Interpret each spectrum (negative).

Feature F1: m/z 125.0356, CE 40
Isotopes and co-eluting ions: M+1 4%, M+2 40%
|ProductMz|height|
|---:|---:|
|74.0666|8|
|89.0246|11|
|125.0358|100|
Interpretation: Best ion formula, uncertain: C5H5N2O2-. This scan alone may not settle the call. Observed at 299 s.

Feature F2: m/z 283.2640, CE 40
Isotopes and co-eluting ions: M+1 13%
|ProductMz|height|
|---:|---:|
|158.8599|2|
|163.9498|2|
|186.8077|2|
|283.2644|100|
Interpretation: Best ion formula, uncertain: C18H35O2-. Observed at 302 s.

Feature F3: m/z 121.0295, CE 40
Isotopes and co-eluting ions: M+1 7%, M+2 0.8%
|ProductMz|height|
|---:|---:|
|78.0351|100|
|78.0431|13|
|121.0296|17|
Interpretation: Best ion formula, uncertain: C7H5O2-. Some main peaks are unassigned, so the spectrum may be mixed. Observed at 308 s.

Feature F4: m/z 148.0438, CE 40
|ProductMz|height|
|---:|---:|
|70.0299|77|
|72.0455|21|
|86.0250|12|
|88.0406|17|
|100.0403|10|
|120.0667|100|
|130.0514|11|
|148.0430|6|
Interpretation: Composition C5H10NO2S-; not identified further. Estimated probability 0.94. The spectrum may be mixed. Observed at 309 s.
Annotated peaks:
m/z 70.0299 C3H4NO- (loss of C2H6OS)
m/z 72.0455 C3H6NO- (loss of C2H4OS)
m/z 86.0250 C3H4NO2- (loss of C2H6S)
m/z 88.0406 C3H6NO2- (loss of C2H4S)
m/z 100.0403 C4H6NO2- (loss of CH4S)
m/z 148.0430 C5H10NO2S- (precursor)

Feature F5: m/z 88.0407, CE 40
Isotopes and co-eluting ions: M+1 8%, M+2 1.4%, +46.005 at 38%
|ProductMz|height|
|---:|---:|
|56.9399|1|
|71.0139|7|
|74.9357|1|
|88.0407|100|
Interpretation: C3H6NO2-; most likely C3H7NO2 as [M-H]-. No structure assigned. Estimated probability 0.74. Observed at 309 s.
Ranked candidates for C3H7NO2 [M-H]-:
Alanine, CC(N)C(=O)O (0.36)
Lactamide, CC(O)C(N)=O (0.03)
not listed (0.61)
Annotated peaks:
m/z 71.0139 C3H3O2- (loss of NH3)
m/z 88.0407 C3H6NO2- (precursor)

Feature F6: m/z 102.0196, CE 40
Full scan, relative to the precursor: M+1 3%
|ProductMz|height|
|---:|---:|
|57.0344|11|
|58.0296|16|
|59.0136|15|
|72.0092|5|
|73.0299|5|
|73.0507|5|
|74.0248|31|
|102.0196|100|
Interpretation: Tentatively N-formylglycine, O=CNCC(=O)O (C3H5NO3, [M-H]-). Estimated probability 0.69. Observed at 316 s.
Ranked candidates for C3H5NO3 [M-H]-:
N-formylglycine, O=CNCC(=O)O (0.69)
not listed (0.31)
Annotated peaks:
m/z 58.0296 C2H4NO- (loss of CO2)
m/z 59.0136 C2H3O2- (loss of HNCO)
m/z 72.0092 C2H2NO2- (loss of CH2O)
m/z 74.0248 C2H4NO2- (loss of CO)
m/z 102.0196 C3H4NO3- (precursor)

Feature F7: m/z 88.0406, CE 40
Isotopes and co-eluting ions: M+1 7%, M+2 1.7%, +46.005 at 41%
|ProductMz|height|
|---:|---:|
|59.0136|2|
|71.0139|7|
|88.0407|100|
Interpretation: [M-H]- of C3H7NO2; a weak lead is Alanine, CC(N)C(=O)O or something close to it. Estimated probability 0.53. Observed at 321 s.
Ranked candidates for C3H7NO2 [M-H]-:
Alanine, CC(N)C(=O)O (0.41)
beta-Alanine, NCCC(=O)O (0.06)
not listed (0.53)
Annotated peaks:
m/z 59.0136 C2H3O2- (loss of CH3N)
m/z 71.0139 C3H3O2- (loss of NH3)
m/z 88.0407 C3H6NO2- (precursor)

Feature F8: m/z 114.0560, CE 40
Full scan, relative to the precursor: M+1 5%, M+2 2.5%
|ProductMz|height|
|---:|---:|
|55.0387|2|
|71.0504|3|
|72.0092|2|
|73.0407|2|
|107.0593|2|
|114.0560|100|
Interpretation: Composition C5H8NO2-; not identified further. Observed at 323 s.

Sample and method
Source: Mus musculus
Instrument: Thermo Q Exactive Orbitrap
Study design: Untargeted metabolomics of mouse tumor antigen-specific OT-1 T cells with chronic ATF4 expression, comparing two genotypes with four biological replicates each. The study examines how sustained ATF4 activity alters T cell mitochondrial and TCA cycle metabolism.
Sample: material: T cells; extract: 80% methanol; chromatography: HILIC; XBridge Amide (100 x 4.6mm,3.5um)
